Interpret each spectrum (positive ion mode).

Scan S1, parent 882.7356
<25%: m/z 81.070 [C6H9+], 95.086 [C7H11+], 109.101 [C8H13+], 121.101, 123.117 [C9H15+], 149.133, 163.149
>25%: m/z 197.081 [C10H13O4+]
Interpretation: [M+NH4]+ of C59H92O4, probably Ubiquinol, COc1c(O)c(C)c(CC=C(C)CCC=C(C)CCC=C(C)CCC=C(C)CCC=C(C)CCC=C(C)CCC=C(C)CCC=C(C)CCC=C(C)CCC=C(C)C)c(O)c1OC. Likely class: Prenol lipids.
Ranked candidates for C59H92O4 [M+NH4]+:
Ubiquinol, COc1c(O)c(C)c(CC=C(C)CCC=C(C)CCC=C(C)CCC=C(C)CCC=C(C)CCC=C(C)CCC=C(C)CCC=C(C)CCC=C(C)CCC=C(C)C)c(O)c1OC: 74%
other: 26%

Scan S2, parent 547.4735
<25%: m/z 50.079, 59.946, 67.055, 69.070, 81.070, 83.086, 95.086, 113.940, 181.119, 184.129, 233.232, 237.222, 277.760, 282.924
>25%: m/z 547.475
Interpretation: Tentative composition C35H63O4+.

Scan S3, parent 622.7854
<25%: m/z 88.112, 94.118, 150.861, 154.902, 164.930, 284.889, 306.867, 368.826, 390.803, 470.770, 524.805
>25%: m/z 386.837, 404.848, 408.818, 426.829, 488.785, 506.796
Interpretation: Reads as inorganic or metal-containing ion.

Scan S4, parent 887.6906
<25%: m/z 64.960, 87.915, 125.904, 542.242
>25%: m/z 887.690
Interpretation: Ion formula C59H92NaO4+; adduct and structure open. This ion alone may not settle the call.

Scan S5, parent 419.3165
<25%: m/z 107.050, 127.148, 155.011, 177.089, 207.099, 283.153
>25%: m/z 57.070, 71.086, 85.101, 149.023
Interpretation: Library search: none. Candidate ion formulas, none certain: C26H43O4+, score 0.88. Under C26H43O4+: peaks explained: 149.023 C8H5O3+, 127.148 C9H19+, 107.050 C7H7O+, 85.101 C6H13+, 71.086 C5H11+, 57.070 C4H9+.

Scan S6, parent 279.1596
<25%: m/z 57.070
>25%: m/z 149.023 [C8H5O3+]
Interpretation: Ion C16H23O4+, likely [M+H]+ of C16H22O4; structure open.
Ranked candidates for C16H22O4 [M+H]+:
Dibutyl phthalate, CCCCOC(=O)c1ccccc1C(=O)OCCCC: 47%
Octyl hydrogen phthalate, CCCCCCCCOC(=O)c1ccccc1C(=O)O: 10%
Diisobutyl phthalate, CC(C)COC(=O)c1ccccc1C(=O)OCC(C)C: 6%
Butyl isobutyl phthalate, CCCCOC(=O)c1ccccc1C(=O)OCC(C)C: 4%
other: 33%

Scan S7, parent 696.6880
<25%: m/z 80.933, 135.128, 292.298, 296.248, 328.322 [C20H42NO2+], 339.983, 375.012, 384.916, 660.658
>25%: m/z 60.045 [C2H6NO+], 310.311 [C20H40NO+], 678.677 [C44H88NO3+ loss of H2O]
Interpretation: A weak lead: Cer 44:0;O3, C44H89NO4, [M+H]+.

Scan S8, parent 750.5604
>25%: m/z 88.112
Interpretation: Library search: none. Candidate ion formulas, none certain: C42H76N3O8+, score 0.08. Low-mass fragments fit 88.112 C5H14N+.

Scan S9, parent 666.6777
<25%: m/z 60.045 [C2H6NO+], 69.086, 193.155, 206.023, 224.067, 229.876, 284.295 [C18H38NO+], 312.324, 470.431, 512.061, 546.474, 552.025
>25%: m/z 648.665 [C43H86NO2+ loss of H2O]
Interpretation: Likely the lipid Cer 43:0;O2 (C43H87NO3, [M+H]+).

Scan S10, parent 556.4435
<25%: m/z 136.831, 221.138 [C10H21O5+], 488.544, 541.156
>25%: m/z 89.060 [C4H9O2+], 133.086 [C6H13O3+], 177.112 [C8H17O4+], 371.227 [C16H35O9+]
Interpretation: Likely Octaethylene glycol monododecyl ether, CCCCCCCCCCCCOCCOCCOCCOCCOCCOCCOCCOCCO or a close isomer (C28H58O9, [M+NH4]+). Likely class: Organooxygen compounds.
Ranked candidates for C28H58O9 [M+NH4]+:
Octaethylene glycol monododecyl ether, CCCCCCCCCCCCOCCOCCOCCOCCOCCOCCOCCOCCO: 75%
other: 25%

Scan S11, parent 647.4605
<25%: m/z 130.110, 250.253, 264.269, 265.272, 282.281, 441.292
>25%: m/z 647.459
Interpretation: Tentative composition C42H64O3P+. This scan alone may not settle the call.

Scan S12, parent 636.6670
<25%: m/z 60.034, 92.972, 115.892, 119.145, 223.247, 286.310 [C18H40NO+], 368.388 [C24H50NO+], 429.151, 632.453, 636.665 [C42H86NO2+ precursor]
>25%: m/z 268.300 [C18H38N+], 618.653 [C42H84NO+ loss of H2O]
Interpretation: [M+H]+ of C42H85NO2; a weak lead is N-[(2S,3R)-3-hydroxyoctadecan-2-yl]tetracosanamide, CCCCCCCCCCCCCCCCCCCCCCCC(=O)NC(C)C(O)CCCCCCCCCCCCCCC or something close to it.
Ranked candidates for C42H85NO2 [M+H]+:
N-[(2S,3R)-3-hydroxyoctadecan-2-yl]tetracosanamide, CCCCCCCCCCCCCCCCCCCCCCCC(=O)NC(C)C(O)CCCCCCCCCCCCCCC: 52%
N-(1-hydroxyoctadecan-2-yl)tetracosanamide, CCCCCCCCCCCCCCCCCCCCCCCC(=O)NC(CO)CCCCCCCCCCCCCCCC: 5%
other: 43%

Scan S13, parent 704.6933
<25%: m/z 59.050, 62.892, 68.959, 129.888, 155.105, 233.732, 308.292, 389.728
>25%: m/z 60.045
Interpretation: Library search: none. Candidate ion formulas, none certain: C46H90NO3+, score 0.39. Low-mass fragments fit 60.045 C2H6NO+, 59.050 C3H7O+.

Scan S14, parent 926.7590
>25%: m/z 184.073 [C5H15NO4P+]
Interpretation: Ion C54H105NO8P+, likely [M+H]+ of C54H104NO8P; structure open. This scan alone may not settle the call.

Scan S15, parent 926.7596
<25%: m/z 91.367
>25%: m/z 184.073 [C5H15NO4P+]
Interpretation: Ion C54H105NO8P+, likely [M+H]+ of C54H104NO8P; structure open. Likely class: Glycerophospholipids.

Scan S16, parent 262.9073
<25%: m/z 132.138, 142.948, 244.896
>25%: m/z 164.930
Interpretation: Reads as inorganic or metal-containing ion.

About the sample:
Source: Homo sapiens
MS platform: Thermo Q Exactive Orbitrap
Run details: material: prostate cancer cells; extract: butanol-methanol 1:1; strain: 22Rv1; genotype: wild type control; chromatography: Reversed phase; Acquity CSH C18 (100 x 2.1mm, 1.7um); condition: 22rv1_CTL
Title: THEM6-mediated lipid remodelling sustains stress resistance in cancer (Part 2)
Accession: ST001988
